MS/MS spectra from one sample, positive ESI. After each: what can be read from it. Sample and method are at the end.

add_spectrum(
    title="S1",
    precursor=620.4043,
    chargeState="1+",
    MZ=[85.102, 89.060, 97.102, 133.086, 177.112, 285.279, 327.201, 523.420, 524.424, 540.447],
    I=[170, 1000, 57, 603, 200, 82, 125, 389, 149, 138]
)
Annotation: [M+NH4]+ of C28H58O11S; probably CCCCCCCCCCCCCCOCCOCCOCCOCCOCCOCCOCCOS(=O)(=O)O or a near isomer. Likely class: Organic sulfuric acids and derivatives. (p = 0.71). Elutes at 364 s.
Structure candidates for C28H58O11S [M+NH4]+, most likely first: CCCCCCCCCCCCCCOCCOCCOCCOCCOCCOCCOCCOS(=O)(=O)O (0.71); other (0.29)
Fragment ions: 523.420 = C28H59O8+ loss of H3NO3S; 327.201 = C14H31O8+; 285.279 = C18H37O2+; 177.112 = C8H17O4+; 133.086 = C6H13O3+; 97.102 = C7H13+; 89.060 = C4H9O2+; 85.102 = C6H13+

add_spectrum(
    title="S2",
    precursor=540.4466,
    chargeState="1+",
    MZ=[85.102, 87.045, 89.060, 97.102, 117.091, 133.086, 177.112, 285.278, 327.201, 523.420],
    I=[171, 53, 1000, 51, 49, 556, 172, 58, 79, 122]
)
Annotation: Tentatively CCCCCCCCCCCCCCOCCOCCOCCOCCOCCOCCOCCO or a related isomer (C28H58O8, [M+NH4]+). Likely class: Organooxygen compounds. (p = 0.53). Elutes at 362 s.
Structure candidates for C28H58O8 [M+NH4]+, most likely first: CCCCCCCCCCCCCCOCCOCCOCCOCCOCCOCCOCCO (0.53); other (0.47)
Fragment ions: 523.420 = C28H59O8+ loss of NH3; 327.201 = C14H31O8+; 285.278 = C18H37O2+; 117.091 = C6H13O2+; 97.102 = C7H13+; 87.045 = C4H7O2+; 85.102 = C6H13+

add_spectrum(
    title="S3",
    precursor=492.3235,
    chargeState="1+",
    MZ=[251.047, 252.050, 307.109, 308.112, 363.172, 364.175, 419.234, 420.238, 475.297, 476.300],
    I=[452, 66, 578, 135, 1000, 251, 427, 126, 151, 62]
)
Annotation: Tentatively bis(2,4-ditert-butylphenyl) hydrogen phosphate, CC(C)(C)c1ccc(OP(=O)(O)Oc2ccc(C(C)(C)C)cc2C(C)(C)C)c(C(C)(C)C)c1 (C28H43O4P, [M+NH4]+). Likely class: Organic phosphoric acids and derivatives. (p = 0.64). Elutes at 387 s.
Structure candidates for C28H43O4P [M+NH4]+, most likely first: bis(2,4-ditert-butylphenyl) hydrogen phosphate, CC(C)(C)c1ccc(OP(=O)(O)Oc2ccc(C(C)(C)C)cc2C(C)(C)C)c(C(C)(C)C)c1 (0.64); bis(2,6-ditert-butylphenyl) hydrogen phosphate, CC(C)(C)c1cccc(C(C)(C)C)c1OP(=O)(O)Oc1c(C(C)(C)C)cccc1C(C)(C)C (0.04); bis(3,5-ditert-butylphenyl) hydrogen phosphate, CC(C)(C)c1cc(OP(=O)(O)Oc2cc(C(C)(C)C)cc(C(C)(C)C)c2)cc(C(C)(C)C)c1 (0.03); other (0.29)
Fragment ions: 475.297 = C28H44O4P+ loss of NH3; 419.234 = C24H36O4P+ loss of C4H11N; 363.172 = C20H28O4P+; 307.109 = C16H20O4P+; 251.047 = C12H12O4P+

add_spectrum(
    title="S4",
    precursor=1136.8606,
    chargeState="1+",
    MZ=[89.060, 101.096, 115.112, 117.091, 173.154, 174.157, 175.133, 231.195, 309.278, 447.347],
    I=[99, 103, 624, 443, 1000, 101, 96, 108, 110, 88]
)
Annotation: Fragments with one fitting formula: 117.091 C6H13O2+, 115.112 C7H15O+, 101.096 C6H13O+, 89.060 C4H9O2+. No formula scored well. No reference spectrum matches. Elutes at 383 s.

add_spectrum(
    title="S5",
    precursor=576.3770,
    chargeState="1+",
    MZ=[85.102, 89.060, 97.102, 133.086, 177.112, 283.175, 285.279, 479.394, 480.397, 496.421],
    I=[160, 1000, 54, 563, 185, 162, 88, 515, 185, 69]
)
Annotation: Tentatively CCCCCCCCCCCCCCOCCOCCOCCOCCOCCOCCOS(=O)(=O)O or a related isomer (C26H54O10S, [M+NH4]+). (p = 0.54). Elutes at 362 s.
Structure candidates for C26H54O10S [M+NH4]+, most likely first: CCCCCCCCCCCCCCOCCOCCOCCOCCOCCOCCOS(=O)(=O)O (0.54); other (0.46)
Fragment ions: 479.394 = C26H55O7+ loss of H3NO3S; 285.279 = C18H37O2+; 283.175 = C12H27O7+; 177.112 = C8H17O4+; 133.086 = C6H13O3+; 97.102 = C7H13+; 89.060 = C4H9O2+; 85.102 = C6H13+

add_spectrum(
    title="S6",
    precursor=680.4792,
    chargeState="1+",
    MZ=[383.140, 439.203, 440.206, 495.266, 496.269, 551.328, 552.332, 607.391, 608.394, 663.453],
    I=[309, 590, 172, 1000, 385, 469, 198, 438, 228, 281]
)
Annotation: Likely Tris(2,4-di-tert-butylphenyl)phosphate, CC(C)(C)c1ccc(OP(=O)(Oc2ccc(C(C)(C)C)cc2C(C)(C)C)Oc2ccc(C(C)(C)C)cc2C(C)(C)C)c(C(C)(C)C)c1 (C42H63O4P, [M+NH4]+). Likely class: Organic phosphoric acids and derivatives. (p = 0.85). Elutes at 365 s.
Structure candidates for C42H63O4P [M+NH4]+, most likely first: Tris(2,4-di-tert-butylphenyl)phosphate, CC(C)(C)c1ccc(OP(=O)(Oc2ccc(C(C)(C)C)cc2C(C)(C)C)Oc2ccc(C(C)(C)C)cc2C(C)(C)C)c(C(C)(C)C)c1 (0.85); other (0.15)
Fragment ions: 663.453 = C42H64O4P+ loss of NH3; 607.391 = C38H56O4P+ loss of C4H11N; 551.328 = C34H48O4P+; 495.266 = C30H40O4P+; 439.203 = C26H32O4P+; 383.140 = C22H24O4P+

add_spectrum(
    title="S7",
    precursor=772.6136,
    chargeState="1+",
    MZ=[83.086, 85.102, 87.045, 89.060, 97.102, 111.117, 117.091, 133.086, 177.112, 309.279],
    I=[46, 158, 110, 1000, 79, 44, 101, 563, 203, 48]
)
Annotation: [M+NH4]+ of C40H82O12; probably CCCCCCCCCCCCCCCCCCOCCOCCOCCOCCOCCOCCOCCOCCOCCOCCOCCO or a near isomer. Likely class: Organooxygen compounds. (p = 0.70). Elutes at 377 s.
Structure candidates for C40H82O12 [M+NH4]+, most likely first: CCCCCCCCCCCCCCCCCCOCCOCCOCCOCCOCCOCCOCCOCCOCCOCCOCCO (0.70); other (0.30)
Fragment ions: 309.279 = C20H37O2+; 177.112 = C8H17O4+; 133.086 = C6H13O3+; 117.091 = C6H13O2+; 111.117 = C8H15+; 97.102 = C7H13+; 89.060 = C4H9O2+; 87.045 = C4H7O2+; 85.102 = C6H13+; 83.086 = C6H11+

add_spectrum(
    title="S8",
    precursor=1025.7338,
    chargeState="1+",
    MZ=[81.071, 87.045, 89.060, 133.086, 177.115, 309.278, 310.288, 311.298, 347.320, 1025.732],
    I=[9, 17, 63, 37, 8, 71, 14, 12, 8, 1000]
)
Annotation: Likely formula C52H106O17 ([M+Na]+, ion C52H106NaO17+). Another ion of the same compound would help confirm this. (p = 0.72). Elutes at 367 s.
Fragment ions: 1025.732 = C52H106NaO17+ (precursor); 133.086 = C6H13O3+; 89.060 = C4H9O2+; 87.045 = C4H7O2+

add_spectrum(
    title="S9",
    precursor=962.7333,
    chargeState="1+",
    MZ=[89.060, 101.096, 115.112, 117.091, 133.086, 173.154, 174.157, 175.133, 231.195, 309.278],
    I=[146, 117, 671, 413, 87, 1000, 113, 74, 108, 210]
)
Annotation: Ion formula probably C49H104NO16+. (p = 0.50). Elutes at 361 s.
Structure candidates for C49H100O16 [M+NH4]+, most likely first: CCCCOCC(C)OCC(C)OCC(C)OCC(C)OCC(C)OCC(C)OCC(C)OCC(C)OCC(C)OCC(C)OCC(C)OCC(C)OCC(C)OCC(C)OCC(C)O (in silico) (0.13); other (0.87)
Fragment ions: 309.278 = C20H37O2+; 231.195 = C13H27O3+; 175.133 = C9H19O3+; 173.154 = C10H21O2+; 133.086 = C6H13O3+; 117.091 = C6H13O2+; 115.112 = C7H15O+; 101.096 = C6H13O+; 89.060 = C4H9O2+

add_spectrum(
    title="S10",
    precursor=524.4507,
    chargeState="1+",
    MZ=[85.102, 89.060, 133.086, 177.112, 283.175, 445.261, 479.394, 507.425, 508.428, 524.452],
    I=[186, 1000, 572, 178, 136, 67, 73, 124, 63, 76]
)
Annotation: Tentatively CCCCCCCCCCCCCCCCOCCOCCOCCOCCOCCOCCO or a related isomer (C28H58O7, [M+NH4]+). Likely class: Organooxygen compounds. (p = 0.57). Elutes at 362 s.
Structure candidates for C28H58O7 [M+NH4]+, most likely first: CCCCCCCCCCCCCCCCOCCOCCOCCOCCOCCOCCO (0.57); other (0.43)
Fragment ions: 524.452 = C28H62NO7+ (precursor); 507.425 = C28H59O7+ loss of NH3; 479.394 = C26H55O7+ loss of C2H7N; 283.175 = C12H27O7+; 85.102 = C6H13+

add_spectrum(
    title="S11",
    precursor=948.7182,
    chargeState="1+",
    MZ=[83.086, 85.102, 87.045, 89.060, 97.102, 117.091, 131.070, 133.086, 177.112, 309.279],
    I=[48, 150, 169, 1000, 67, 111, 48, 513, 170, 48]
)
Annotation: Likely formula C48H98O16 ([M+NH4]+, ion C48H102NO16+). (p = 0.89). Elutes at 375 s.
Structure candidates for C48H98O16 [M+NH4]+, most likely first: CCCCCCCCCCCCCCCCCCOCCOCCOCCOCCOCCOCCOCCOCCOCCOCCOCCOCCOCCOCCOCCO (0.48); other (0.52)
Fragment ions: 309.279 = C20H37O2+; 177.112 = C8H17O4+; 133.086 = C6H13O3+; 131.070 = C6H11O3+; 117.091 = C6H13O2+; 97.102 = C7H13+; 89.060 = C4H9O2+; 87.045 = C4H7O2+; 85.102 = C6H13+; 83.086 = C6H11+

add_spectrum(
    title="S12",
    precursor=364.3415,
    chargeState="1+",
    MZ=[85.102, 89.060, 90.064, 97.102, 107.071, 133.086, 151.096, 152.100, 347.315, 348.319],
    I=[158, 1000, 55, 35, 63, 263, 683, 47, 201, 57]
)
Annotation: Tentatively 2-[2-(2-tetradecoxyethoxy)ethoxy]ethanol, CCCCCCCCCCCCCCOCCOCCOCCO or a related isomer (C20H42O4, [M+NH4]+). Likely class: Organooxygen compounds. (p = 0.61). Elutes at 356 s.
Structure candidates for C20H42O4 [M+NH4]+, most likely first: 2-[2-(2-tetradecoxyethoxy)ethoxy]ethanol, CCCCCCCCCCCCCCOCCOCCOCCO (0.61); other (0.39)
Fragment ions: 347.315 = C20H43O4+ loss of NH3; 151.096 = C6H15O4+; 107.071 = C4H11O3+; 85.102 = C6H13+

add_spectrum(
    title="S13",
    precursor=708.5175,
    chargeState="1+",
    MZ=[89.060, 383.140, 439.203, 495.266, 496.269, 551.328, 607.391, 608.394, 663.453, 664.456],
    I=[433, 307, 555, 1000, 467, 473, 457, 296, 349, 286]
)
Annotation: Fragments with one fitting formula: 89.060 C4H9O2+. Often a marker: 89.060 (polyethylene glycol unit); isomers are possible. No formula scored well. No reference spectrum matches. Elutes at 368 s.

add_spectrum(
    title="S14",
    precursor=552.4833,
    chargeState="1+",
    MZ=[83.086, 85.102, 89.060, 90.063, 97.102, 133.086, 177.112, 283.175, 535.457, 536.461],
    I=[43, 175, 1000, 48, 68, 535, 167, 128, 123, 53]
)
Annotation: [M+NH4]+ of C30H62O7; probably CCCCCCCCCCCCCCCCCCOCCOCCOCCOCCOCCOCCO or a near isomer. Likely class: Organooxygen compounds. (p = 0.71). Elutes at 380 s.
Structure candidates for C30H62O7 [M+NH4]+, most likely first: CCCCCCCCCCCCCCCCCCOCCOCCOCCOCCOCCOCCO (0.71); other (0.29)
Fragment ions: 535.457 = C30H63O7+ loss of NH3; 283.175 = C12H27O7+; 97.102 = C7H13+; 85.102 = C6H13+; 83.086 = C6H11+

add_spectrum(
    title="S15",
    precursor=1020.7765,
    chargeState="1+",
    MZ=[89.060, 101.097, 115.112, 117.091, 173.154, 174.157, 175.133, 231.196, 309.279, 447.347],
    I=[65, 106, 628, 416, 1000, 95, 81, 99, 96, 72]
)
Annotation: Ion formula probably C52H110NO17+. (p = 0.55). Elutes at 367 s.
Structure candidates for C52H106O17 [M+NH4]+, most likely first: CCCCOCC(C)OCC(C)OCC(C)OCC(C)OCC(C)OCC(C)OCC(C)OCC(C)OCC(C)OCC(C)OCC(C)OCC(C)OCC(C)OCC(C)OCC(C)OCC(C)O (0.31); other (0.69)
Fragment ions: 447.347 = C28H47O4+; 309.279 = C20H37O2+; 231.196 = C13H27O3+; 175.133 = C9H19O3+; 173.154 = C10H21O2+; 117.091 = C6H13O2+; 115.112 = C7H15O+; 101.097 = C6H13O+; 89.060 = C4H9O2+

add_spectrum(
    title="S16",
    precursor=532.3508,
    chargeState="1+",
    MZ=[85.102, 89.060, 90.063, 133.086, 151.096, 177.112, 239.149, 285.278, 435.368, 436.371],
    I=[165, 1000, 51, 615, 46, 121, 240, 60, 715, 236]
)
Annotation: Tentatively CCCCCCCCCCCCCCOCCOCCOCCOCCOCCOS(=O)(=O)O or a related isomer (C24H50O9S, [M+NH4]+). Likely class: Organic sulfuric acids and derivatives. (p = 0.59). Elutes at 360 s.
Structure candidates for C24H50O9S [M+NH4]+, most likely first: CCCCCCCCCCCCCCOCCOCCOCCOCCOCCOS(=O)(=O)O (0.59); other (0.41)
Fragment ions: 435.368 = C24H51O6+ loss of H3NO3S; 285.278 = C18H37O2+; 239.149 = C10H23O6+; 177.112 = C8H17O4+; 151.096 = C6H15O4+; 133.086 = C6H13O3+; 89.060 = C4H9O2+; 85.102 = C6H13+

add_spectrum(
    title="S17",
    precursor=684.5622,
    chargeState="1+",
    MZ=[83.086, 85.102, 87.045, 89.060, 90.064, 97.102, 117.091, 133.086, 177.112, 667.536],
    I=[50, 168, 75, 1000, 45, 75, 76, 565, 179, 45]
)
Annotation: Tentatively CCCCCCCCCCCCCCCCCCOCCOCCOCCOCCOCCOCCOCCOCCOCCO or a related isomer (C36H74O10, [M+NH4]+). Likely class: Organooxygen compounds. (p = 0.54). Elutes at 378 s.
Structure candidates for C36H74O10 [M+NH4]+, most likely first: CCCCCCCCCCCCCCCCCCOCCOCCOCCOCCOCCOCCOCCOCCOCCO (0.54); other (0.46)
Fragment ions: 667.536 = C36H75O10+ loss of NH3; 117.091 = C6H13O2+; 97.102 = C7H13+; 87.045 = C4H7O2+; 85.102 = C6H13+; 83.086 = C6H11+

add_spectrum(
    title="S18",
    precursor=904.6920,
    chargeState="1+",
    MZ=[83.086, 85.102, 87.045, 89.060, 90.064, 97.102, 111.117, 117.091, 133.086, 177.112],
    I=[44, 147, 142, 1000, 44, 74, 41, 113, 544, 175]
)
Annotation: Likely formula C46H94O15 ([M+NH4]+, ion C46H98NO15+). Likely class: Organooxygen compounds. (p = 0.88). Elutes at 375 s.
Structure candidates for C46H94O15 [M+NH4]+, most likely first: CCCCCCCCCCCCCCCCCCOCCOCCOCCOCCOCCOCCOCCOCCOCCOCCOCCOCCOCCOCCO (0.48); other (0.52)
Fragment ions: 177.112 = C8H17O4+; 133.086 = C6H13O3+; 117.091 = C6H13O2+; 111.117 = C8H15+; 97.102 = C7H13+; 89.060 = C4H9O2+; 87.045 = C4H7O2+; 85.102 = C6H13+; 83.086 = C6H11+

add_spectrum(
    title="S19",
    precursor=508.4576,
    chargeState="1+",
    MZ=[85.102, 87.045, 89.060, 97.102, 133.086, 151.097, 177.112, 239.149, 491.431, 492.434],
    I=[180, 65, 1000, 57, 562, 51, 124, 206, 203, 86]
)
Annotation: Tentatively 2-[2-[2-[2-(2-octadecoxyethoxy)ethoxy]ethoxy]ethoxy]ethanol, CCCCCCCCCCCCCCCCCCOCCOCCOCCOCCOCCO or a related isomer (C28H58O6, [M+NH4]+). Likely class: Organooxygen compounds. (p = 0.59). Elutes at 380 s.
Structure candidates for C28H58O6 [M+NH4]+, most likely first: 2-[2-[2-[2-(2-octadecoxyethoxy)ethoxy]ethoxy]ethoxy]ethanol, CCCCCCCCCCCCCCCCCCOCCOCCOCCOCCOCCO (0.59); other (0.41)
Fragment ions: 491.431 = C28H59O6+ loss of NH3; 239.149 = C10H23O6+; 151.097 = C6H15O4+; 97.102 = C7H13+; 87.045 = C4H7O2+; 85.102 = C6H13+

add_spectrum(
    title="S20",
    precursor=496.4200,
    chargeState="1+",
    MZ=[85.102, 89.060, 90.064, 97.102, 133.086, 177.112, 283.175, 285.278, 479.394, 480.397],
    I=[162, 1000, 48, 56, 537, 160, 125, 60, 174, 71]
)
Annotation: Tentatively 3,6,9,12,15,18-Hexaoxadotriacontan-1-ol, CCCCCCCCCCCCCCOCCOCCOCCOCCOCCOCCO or a related isomer (C26H54O7, [M+NH4]+). Likely class: Organooxygen compounds. (p = 0.59). Elutes at 362 s.
Structure candidates for C26H54O7 [M+NH4]+, most likely first: 3,6,9,12,15,18-Hexaoxadotriacontan-1-ol, CCCCCCCCCCCCCCOCCOCCOCCOCCOCCOCCO (0.59); other (0.41)
Fragment ions: 479.394 = C26H55O7+ loss of NH3; 283.175 = C12H27O7+; 97.102 = C7H13+; 85.102 = C6H13+

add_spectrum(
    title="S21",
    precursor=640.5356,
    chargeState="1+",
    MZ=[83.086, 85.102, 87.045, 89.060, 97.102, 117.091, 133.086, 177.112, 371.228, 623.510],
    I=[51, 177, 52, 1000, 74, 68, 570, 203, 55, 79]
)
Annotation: Tentatively CCCCCCCCCCCCCCCCCCOCCOCCOCCOCCOCCOCCOCCOCCO or a related isomer (C34H70O9, [M+NH4]+). Likely class: Organooxygen compounds. (p = 0.63). Elutes at 379 s.
Structure candidates for C34H70O9 [M+NH4]+, most likely first: CCCCCCCCCCCCCCCCCCOCCOCCOCCOCCOCCOCCOCCOCCO (0.63); other (0.37)
Fragment ions: 623.510 = C34H71O9+ loss of NH3; 371.228 = C16H35O9+; 117.091 = C6H13O2+; 97.102 = C7H13+; 87.045 = C4H7O2+; 85.102 = C6H13+; 83.086 = C6H11+

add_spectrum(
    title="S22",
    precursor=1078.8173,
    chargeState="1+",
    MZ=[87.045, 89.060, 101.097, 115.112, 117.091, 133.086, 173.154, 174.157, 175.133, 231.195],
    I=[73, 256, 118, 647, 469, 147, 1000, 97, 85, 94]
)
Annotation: Fragments with one fitting formula: 117.091 C6H13O2+, 115.112 C7H15O+, 101.097 C6H13O+, 89.060 C4H9O2+, 87.045 C4H7O2+. Often a marker: 89.060 (polyethylene glycol unit); isomers are possible. No formula scored well. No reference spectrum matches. Elutes at 374 s.

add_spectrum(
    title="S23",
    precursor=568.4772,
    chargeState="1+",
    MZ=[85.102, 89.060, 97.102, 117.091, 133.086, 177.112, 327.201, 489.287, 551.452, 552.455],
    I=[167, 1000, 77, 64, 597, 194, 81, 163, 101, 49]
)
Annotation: Tentatively CCCCCCCCCCCCCCCCOCCOCCOCCOCCOCCOCCOCCO or a related isomer (C30H62O8, [M+NH4]+). Likely class: Organooxygen compounds. (p = 0.69). Elutes at 361 s.
Structure candidates for C30H62O8 [M+NH4]+, most likely first: CCCCCCCCCCCCCCCCOCCOCCOCCOCCOCCOCCOCCO (0.69); other (0.31)
Fragment ions: 551.452 = C30H63O8+ loss of NH3; 327.201 = C14H31O8+; 117.091 = C6H13O2+; 97.102 = C7H13+; 85.102 = C6H13+

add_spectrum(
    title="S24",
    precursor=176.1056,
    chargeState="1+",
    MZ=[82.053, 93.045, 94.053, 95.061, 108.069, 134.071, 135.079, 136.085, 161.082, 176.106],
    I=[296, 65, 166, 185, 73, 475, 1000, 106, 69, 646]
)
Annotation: Fragments with one fitting formula: 134.071 C7H8N3+. No formula scored well. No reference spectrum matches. Elutes at 386 s.

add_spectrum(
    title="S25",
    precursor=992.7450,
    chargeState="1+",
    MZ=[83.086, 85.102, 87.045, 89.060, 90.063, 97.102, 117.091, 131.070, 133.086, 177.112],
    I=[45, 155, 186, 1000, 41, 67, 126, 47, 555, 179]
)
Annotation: Tentatively CCCCCCCCCCCCCCCCCCOCCOCCOCCOCCOCCOCCOCCOCCOCCOCCOCCOCCOCCOCCOCCOCCO or a related isomer (C50H102O17, [M+NH4]+). (p = 0.53). Elutes at 374 s.
Structure candidates for C50H102O17 [M+NH4]+, most likely first: CCCCCCCCCCCCCCCCCCOCCOCCOCCOCCOCCOCCOCCOCCOCCOCCOCCOCCOCCOCCOCCOCCO (0.53); CC(C)CCCCCCCCCCCCCCCOCCOCCOCCOCCOCCOCCOCCOCCOCCOCCOCCOCCOCCOCCOCCOCCO (0.04); other (0.43)
Fragment ions: 177.112 = C8H17O4+; 133.086 = C6H13O3+; 131.070 = C6H11O3+; 117.091 = C6H13O2+; 97.102 = C7H13+; 89.060 = C4H9O2+; 87.045 = C4H7O2+; 85.102 = C6H13+; 83.086 = C6H11+

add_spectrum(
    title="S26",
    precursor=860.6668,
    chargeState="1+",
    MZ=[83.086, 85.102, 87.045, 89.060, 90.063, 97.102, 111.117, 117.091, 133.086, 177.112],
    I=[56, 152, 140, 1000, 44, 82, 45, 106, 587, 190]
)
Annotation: Tentatively CCCCCCCCCCCCCCCCCCOCCOCCOCCOCCOCCOCCOCCOCCOCCOCCOCCOCCOCCO or a related isomer (C44H90O14, [M+NH4]+). Likely class: Organooxygen compounds. (p = 0.59). Elutes at 375 s.
Structure candidates for C44H90O14 [M+NH4]+, most likely first: CCCCCCCCCCCCCCCCCCOCCOCCOCCOCCOCCOCCOCCOCCOCCOCCOCCOCCOCCO (0.59); other (0.41)
Fragment ions: 177.112 = C8H17O4+; 133.086 = C6H13O3+; 117.091 = C6H13O2+; 111.117 = C8H15+; 97.102 = C7H13+; 89.060 = C4H9O2+; 87.045 = C4H7O2+; 85.102 = C6H13+; 83.086 = C6H11+

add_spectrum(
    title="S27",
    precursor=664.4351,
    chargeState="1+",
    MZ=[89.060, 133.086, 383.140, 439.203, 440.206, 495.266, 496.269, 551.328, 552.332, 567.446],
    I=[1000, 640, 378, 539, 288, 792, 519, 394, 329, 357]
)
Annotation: Likely formula C30H62O12S ([M+NH4]+, ion C30H66NO12S+). Elutes at 364 s.

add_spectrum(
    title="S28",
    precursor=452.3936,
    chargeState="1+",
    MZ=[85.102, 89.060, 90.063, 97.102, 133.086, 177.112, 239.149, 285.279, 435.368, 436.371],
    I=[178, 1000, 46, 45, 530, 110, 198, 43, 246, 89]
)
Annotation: Tentatively CCCCCCCCCCCCCCOCCOCCOCCOCCOCCO or a related isomer (C24H50O6, [M+NH4]+). Likely class: Organooxygen compounds. (p = 0.55). Elutes at 361 s.
Structure candidates for C24H50O6 [M+NH4]+, most likely first: CCCCCCCCCCCCCCOCCOCCOCCOCCOCCO (0.55); other (0.45)
Fragment ions: 435.368 = C24H51O6+ loss of NH3; 239.149 = C10H23O6+; 97.102 = C7H13+; 85.102 = C6H13+

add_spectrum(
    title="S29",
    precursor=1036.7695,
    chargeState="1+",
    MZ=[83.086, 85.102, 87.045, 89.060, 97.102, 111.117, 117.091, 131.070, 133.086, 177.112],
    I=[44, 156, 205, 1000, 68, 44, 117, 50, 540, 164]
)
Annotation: Likely formula C52H106O18 ([M+NH4]+, ion C52H110NO18+). (p = 0.84). Elutes at 373 s.
Structure candidates for C52H106O18 [M+NH4]+, most likely first: CCCCCCCCCCCCCCCCCCOCCOCCOCCOCCOCCOCCOCCOCCOCCOCCOCCOCCOCCOCCOCCOCCOCCO (0.48); other (0.52)
Fragment ions: 177.112 = C8H17O4+; 133.086 = C6H13O3+; 131.070 = C6H11O3+; 117.091 = C6H13O2+; 111.117 = C8H15+; 97.102 = C7H13+; 89.060 = C4H9O2+; 87.045 = C4H7O2+; 85.102 = C6H13+; 83.086 = C6H11+

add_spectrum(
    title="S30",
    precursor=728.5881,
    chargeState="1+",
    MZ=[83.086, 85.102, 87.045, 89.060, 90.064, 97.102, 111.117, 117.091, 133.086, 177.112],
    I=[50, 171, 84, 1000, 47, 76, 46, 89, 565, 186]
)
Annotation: Tentatively CCCCCCCCCCCCCCCCCCOCCOCCOCCOCCOCCOCCOCCOCCOCCOCCO or a related isomer (C38H78O11, [M+NH4]+). Likely class: Organooxygen compounds. (p = 0.53). Elutes at 377 s.
Structure candidates for C38H78O11 [M+NH4]+, most likely first: CCCCCCCCCCCCCCCCCCOCCOCCOCCOCCOCCOCCOCCOCCOCCOCCO (0.53); other (0.47)
Fragment ions: 117.091 = C6H13O2+; 111.117 = C8H15+; 97.102 = C7H13+; 87.045 = C4H7O2+; 85.102 = C6H13+; 83.086 = C6H11+

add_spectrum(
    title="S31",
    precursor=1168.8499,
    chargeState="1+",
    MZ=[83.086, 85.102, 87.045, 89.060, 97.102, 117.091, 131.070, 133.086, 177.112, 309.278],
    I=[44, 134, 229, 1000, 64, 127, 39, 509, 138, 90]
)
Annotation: Tentatively CCCCCCCCCCCCCCCCCCOCCOCCOCCOCCOCCOCCOCCOCCOCCOCCOCCOCCOCCOCCOCCOCCOCCOCCOCCOCCO or a related isomer (C58H118O21, [M+NH4]+). (p = 0.53). Elutes at 374 s.
Structure candidates for C58H118O21 [M+NH4]+, most likely first: CCCCCCCCCCCCCCCCCCOCCOCCOCCOCCOCCOCCOCCOCCOCCOCCOCCOCCOCCOCCOCCOCCOCCOCCOCCOCCO (0.53); other (0.47)
Fragment ions: 309.278 = C20H37O2+; 177.112 = C8H17O4+; 133.086 = C6H13O3+; 117.091 = C6H13O2+; 97.102 = C7H13+; 89.060 = C4H9O2+; 87.045 = C4H7O2+; 85.102 = C6H13+; 83.086 = C6H11+

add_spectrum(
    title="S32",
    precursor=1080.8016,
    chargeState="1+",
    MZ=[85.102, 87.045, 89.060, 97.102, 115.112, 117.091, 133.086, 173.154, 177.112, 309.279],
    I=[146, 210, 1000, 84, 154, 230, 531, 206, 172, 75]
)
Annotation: Likely formula C54H110O19 ([M+NH4]+, ion C54H114NO19+). Likely class: Organooxygen compounds. (p = 0.85). Elutes at 373 s.
Structure candidates for C54H110O19 [M+NH4]+, most likely first: CCCCCCCCCCCCCCCCCCOCCOCCOCCOCCOCCOCCOCCOCCOCCOCCOCCOCCOCCOCCOCCOCCOCCOCCO (0.48); other (0.52)
Fragment ions: 309.279 = C20H37O2+; 177.112 = C8H17O4+; 173.154 = C10H21O2+; 133.086 = C6H13O3+; 117.091 = C6H13O2+; 115.112 = C7H15O+; 97.102 = C7H13+; 89.060 = C4H9O2+; 87.045 = C4H7O2+; 85.102 = C6H13+

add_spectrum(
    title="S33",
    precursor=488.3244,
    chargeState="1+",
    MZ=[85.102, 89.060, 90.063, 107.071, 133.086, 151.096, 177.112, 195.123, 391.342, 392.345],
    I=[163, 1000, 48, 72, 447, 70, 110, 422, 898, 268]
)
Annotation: [M+NH4]+ of C22H46O8S; probably CCCCCCCCCCCCCCOCCOCCOCCOCCOS(=O)(=O)O or a near isomer. Likely class: Organic sulfuric acids and derivatives. (p = 0.74). Elutes at 359 s.
Structure candidates for C22H46O8S [M+NH4]+, most likely first: CCCCCCCCCCCCCCOCCOCCOCCOCCOS(=O)(=O)O (0.74); other (0.26)
Fragment ions: 391.342 = C22H47O5+ loss of H3NO3S; 195.123 = C8H19O5+; 177.112 = C8H17O4+; 151.096 = C6H15O4+; 133.086 = C6H13O3+; 107.071 = C4H11O3+; 89.060 = C4H9O2+; 85.102 = C6H13+

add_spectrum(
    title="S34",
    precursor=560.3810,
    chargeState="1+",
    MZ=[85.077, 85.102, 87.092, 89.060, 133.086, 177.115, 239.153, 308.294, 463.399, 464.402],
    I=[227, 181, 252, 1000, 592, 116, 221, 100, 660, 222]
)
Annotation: Ion formula probably C26H58NO9S+. (p = 0.88). Elutes at 392 s.
Fragment ions: 463.399 = C26H55O6+ loss of H3NO3S; 239.153 = C13H21NO3+•; 177.115 = C11H15NO+•; 133.086 = C6H13O3+; 89.060 = C4H9O2+; 85.102 = C6H13+

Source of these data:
Listed for the study as a whole: Homo sapiens, environmental samples
Instrument: Orbitrap (Q-Exactive)
Study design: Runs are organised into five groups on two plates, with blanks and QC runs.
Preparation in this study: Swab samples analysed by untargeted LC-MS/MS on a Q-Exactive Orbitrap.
Material: swab
